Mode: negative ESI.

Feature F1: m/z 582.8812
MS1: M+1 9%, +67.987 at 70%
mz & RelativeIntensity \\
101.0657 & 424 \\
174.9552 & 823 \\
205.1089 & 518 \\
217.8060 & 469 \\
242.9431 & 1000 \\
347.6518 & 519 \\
Reads as inorganic or metal-containing ion. (p = 0.65). tR 288 s. CE 25.

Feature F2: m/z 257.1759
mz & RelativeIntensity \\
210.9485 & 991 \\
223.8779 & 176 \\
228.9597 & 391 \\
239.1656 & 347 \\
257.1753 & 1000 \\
Tentative composition C14H25O4-. The spectrum may be mixed. tR 287 s. CE 25.

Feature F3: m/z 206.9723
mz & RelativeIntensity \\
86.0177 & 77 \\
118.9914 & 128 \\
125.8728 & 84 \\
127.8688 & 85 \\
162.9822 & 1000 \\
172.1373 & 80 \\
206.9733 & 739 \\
Reads as inorganic or metal-containing ion. (p = 0.80). tR 290 s. CE 25.

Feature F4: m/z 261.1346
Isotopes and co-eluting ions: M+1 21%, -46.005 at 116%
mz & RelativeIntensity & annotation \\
125.0956 & 242 &  \\
159.1167 & 212 &  \\
187.0974 & 1000 & C9H15O4- (loss of C3H6O2) \\
261.1343 & 412 & C12H21O6- (precursor) \\
Tentative composition C12H21O6-. (p = 0.87). tR 290 s. CE 25.

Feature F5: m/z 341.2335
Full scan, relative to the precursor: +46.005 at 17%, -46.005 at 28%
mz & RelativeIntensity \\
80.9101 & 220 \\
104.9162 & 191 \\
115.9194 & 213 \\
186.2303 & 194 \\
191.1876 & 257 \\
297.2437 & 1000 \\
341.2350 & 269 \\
Tentative composition C19H33O5-. tR 289 s. CE 25.

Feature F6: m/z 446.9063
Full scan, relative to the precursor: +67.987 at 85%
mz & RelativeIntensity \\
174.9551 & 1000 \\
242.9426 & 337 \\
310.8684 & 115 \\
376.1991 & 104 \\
Reads as inorganic or metal-containing ion. (p = 0.80). tR 289 s. CE 25.

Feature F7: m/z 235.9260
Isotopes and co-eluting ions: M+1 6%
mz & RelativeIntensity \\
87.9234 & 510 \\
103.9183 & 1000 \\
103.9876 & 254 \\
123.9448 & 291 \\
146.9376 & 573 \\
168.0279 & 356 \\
Reads as inorganic or metal-containing ion. (p = 0.80). tR 287 s. CE 25.

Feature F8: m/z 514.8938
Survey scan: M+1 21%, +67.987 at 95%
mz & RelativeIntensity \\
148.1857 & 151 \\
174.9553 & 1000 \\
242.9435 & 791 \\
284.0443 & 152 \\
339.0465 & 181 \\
Reads as inorganic or metal-containing ion. (p = 0.65). tR 287 s. CE 25.

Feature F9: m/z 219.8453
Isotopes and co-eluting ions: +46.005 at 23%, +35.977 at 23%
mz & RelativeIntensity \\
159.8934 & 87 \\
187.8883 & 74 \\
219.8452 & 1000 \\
Reads as inorganic or metal-containing ion. This scan alone may not settle the call. (p = 0.78). tR 287 s. CE 25.

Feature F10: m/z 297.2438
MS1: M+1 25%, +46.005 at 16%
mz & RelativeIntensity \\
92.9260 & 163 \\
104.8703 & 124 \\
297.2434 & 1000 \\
Tentative composition C18H33O3-. This scan alone may not settle the call. tR 288 s. CE 25.

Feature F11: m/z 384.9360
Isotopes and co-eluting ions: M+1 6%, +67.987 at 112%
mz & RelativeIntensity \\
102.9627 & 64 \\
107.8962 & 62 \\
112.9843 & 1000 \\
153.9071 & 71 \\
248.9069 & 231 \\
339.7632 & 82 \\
Reads as inorganic or metal-containing ion. (p = 0.65). tR 287 s. CE 25.

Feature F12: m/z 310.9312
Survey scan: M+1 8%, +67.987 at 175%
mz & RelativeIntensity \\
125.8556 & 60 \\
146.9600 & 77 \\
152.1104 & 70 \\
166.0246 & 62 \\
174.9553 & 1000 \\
Reads as inorganic or metal-containing ion. (p = 0.65). tR 287 s. CE 25.

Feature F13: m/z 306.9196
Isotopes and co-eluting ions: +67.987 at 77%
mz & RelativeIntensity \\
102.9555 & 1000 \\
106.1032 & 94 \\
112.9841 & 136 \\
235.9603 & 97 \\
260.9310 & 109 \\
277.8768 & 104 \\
Reads as inorganic or metal-containing ion. (p = 0.80). tR 288 s. CE 25.

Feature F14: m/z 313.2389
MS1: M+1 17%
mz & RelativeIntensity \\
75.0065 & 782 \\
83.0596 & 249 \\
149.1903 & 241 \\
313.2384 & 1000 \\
Tentative composition C18H33O4-. This scan alone may not settle the call. Much of the strong signal is not assigned to this ion. tR 288 s. CE 25.

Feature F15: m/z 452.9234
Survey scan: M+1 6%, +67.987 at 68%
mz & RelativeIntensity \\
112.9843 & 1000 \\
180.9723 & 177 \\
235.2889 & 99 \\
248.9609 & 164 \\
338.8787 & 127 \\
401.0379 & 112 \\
Reads as inorganic or metal-containing ion. (p = 0.80). tR 286 s. CE 25.

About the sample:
Source: Homo sapiens
MS platform: Thermo Q Exactive Orbitrap
Run details: a blank or control run
Study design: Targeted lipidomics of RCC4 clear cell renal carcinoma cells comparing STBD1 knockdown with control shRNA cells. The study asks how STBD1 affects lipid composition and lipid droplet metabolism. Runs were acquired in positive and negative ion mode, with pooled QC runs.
Sample metadata: genotype: control shRNA (shNC); extract: methanol-chloroform lipid extraction; strain: RCC4; medium: DMEM with 10% fetal bovine serum; method: negative ion mode; material: renal cancer cells
Title: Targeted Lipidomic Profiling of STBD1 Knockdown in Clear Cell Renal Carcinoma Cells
